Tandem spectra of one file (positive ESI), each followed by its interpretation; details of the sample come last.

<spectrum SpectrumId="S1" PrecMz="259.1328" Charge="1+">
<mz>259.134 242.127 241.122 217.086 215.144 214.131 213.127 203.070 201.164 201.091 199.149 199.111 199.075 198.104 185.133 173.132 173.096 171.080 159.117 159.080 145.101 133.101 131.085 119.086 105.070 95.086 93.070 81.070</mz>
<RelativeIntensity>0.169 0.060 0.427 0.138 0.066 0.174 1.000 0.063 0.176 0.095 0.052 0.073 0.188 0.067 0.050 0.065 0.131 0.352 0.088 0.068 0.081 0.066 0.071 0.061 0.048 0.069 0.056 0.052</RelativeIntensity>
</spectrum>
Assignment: Fragments with one fitting formula: 173.132 C13H17+, 131.085 C10H11+, 119.086 C9H11+, 95.086 C7H11+, 93.070 C7H9+, 81.070 C6H9+. Elutes at 4.5 min.

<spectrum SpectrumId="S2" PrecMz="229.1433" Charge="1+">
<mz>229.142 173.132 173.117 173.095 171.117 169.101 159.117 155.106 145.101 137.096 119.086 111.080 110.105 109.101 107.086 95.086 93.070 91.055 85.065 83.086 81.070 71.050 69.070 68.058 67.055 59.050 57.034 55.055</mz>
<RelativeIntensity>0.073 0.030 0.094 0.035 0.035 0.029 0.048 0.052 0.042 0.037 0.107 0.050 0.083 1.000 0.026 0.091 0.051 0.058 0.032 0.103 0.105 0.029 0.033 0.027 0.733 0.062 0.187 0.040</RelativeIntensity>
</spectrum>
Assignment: Fragments with one fitting formula: 173.117 C9H17O3+, 109.101 C8H13+, 95.086 C7H11+, 93.070 C7H9+, 83.086 C6H11+, 81.070 C6H9+, 67.055 C5H7+, 59.050 C3H7O+. Elutes at 4.5 min.

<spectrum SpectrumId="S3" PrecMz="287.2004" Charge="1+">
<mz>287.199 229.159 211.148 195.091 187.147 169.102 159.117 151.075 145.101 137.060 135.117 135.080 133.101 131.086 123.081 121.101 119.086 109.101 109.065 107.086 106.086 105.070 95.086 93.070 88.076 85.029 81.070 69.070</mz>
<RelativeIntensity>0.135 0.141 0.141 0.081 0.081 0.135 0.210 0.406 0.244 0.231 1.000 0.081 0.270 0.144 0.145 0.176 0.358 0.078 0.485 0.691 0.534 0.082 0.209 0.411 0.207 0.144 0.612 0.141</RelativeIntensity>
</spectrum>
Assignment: Fragments with one fitting formula: 169.102 C13H13+, 135.080 C9H11O+, 131.086 C10H11+, 123.081 C8H11O+, 119.086 C9H11+, 109.101 C8H13+, 109.065 C7H9O+, 107.086 C8H11+, 105.070 C8H9+, 95.086 C7H11+, 93.070 C7H9+, 85.029 C4H5O2+, 81.070 C6H9+, 69.070 C5H9+. Elutes at 4.5 min.

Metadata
Source: Euphorbiaceae
Acquired on: Q-Exactive Plus
Preparation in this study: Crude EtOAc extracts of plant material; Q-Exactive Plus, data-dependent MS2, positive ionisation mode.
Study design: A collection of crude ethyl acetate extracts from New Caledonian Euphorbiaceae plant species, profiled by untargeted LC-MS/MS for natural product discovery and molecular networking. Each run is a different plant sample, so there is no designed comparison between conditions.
Extract: ethyl acetate
Setting: New Caledonia
Method: Q-Exactive Plus, ddMS2, positive mode
Material: plant crude extract
Study: New Caledonian Euphorbiaceae part1
Accession: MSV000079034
